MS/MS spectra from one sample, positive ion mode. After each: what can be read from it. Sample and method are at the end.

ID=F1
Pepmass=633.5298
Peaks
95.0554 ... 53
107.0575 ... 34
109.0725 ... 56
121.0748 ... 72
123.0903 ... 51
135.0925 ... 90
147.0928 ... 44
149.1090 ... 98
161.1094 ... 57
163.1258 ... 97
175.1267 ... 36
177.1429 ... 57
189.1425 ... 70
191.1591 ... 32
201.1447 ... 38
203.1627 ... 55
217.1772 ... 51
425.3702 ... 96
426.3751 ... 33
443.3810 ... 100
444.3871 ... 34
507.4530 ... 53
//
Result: No annotation. RT 3.6 min.

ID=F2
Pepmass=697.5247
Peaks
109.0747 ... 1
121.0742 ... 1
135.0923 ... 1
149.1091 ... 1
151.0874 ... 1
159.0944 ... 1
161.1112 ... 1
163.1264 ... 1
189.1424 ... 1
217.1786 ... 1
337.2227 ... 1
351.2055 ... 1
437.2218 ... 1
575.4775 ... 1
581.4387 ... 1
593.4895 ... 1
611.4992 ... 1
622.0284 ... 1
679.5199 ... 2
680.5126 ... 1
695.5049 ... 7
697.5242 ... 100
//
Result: Reads as inorganic or metal-containing ion. A better scan would help confirm this. (p = 0.78). RT 3.7 min.

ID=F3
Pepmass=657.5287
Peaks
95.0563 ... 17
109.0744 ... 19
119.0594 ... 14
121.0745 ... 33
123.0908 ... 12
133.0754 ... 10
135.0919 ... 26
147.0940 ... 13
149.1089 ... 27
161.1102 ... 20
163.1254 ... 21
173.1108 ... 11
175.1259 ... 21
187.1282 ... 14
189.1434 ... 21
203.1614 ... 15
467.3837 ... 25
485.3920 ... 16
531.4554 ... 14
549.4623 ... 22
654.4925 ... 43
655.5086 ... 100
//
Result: Small ions: 135.0919 C8H11N2+, 133.0754 C8H9N2+, 123.0908 C7H11N2+. RT 3.7 min.

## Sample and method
Species: Gymnopilus ventricosus
Instrument: impact HD
Extract: methanol
Setting: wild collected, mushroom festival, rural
Material: mushroom fruiting body tissue
Dataset: Mount Pisgah Mushrooms 2019 Samples
Tags: Mushrooms, Mount Pisgah
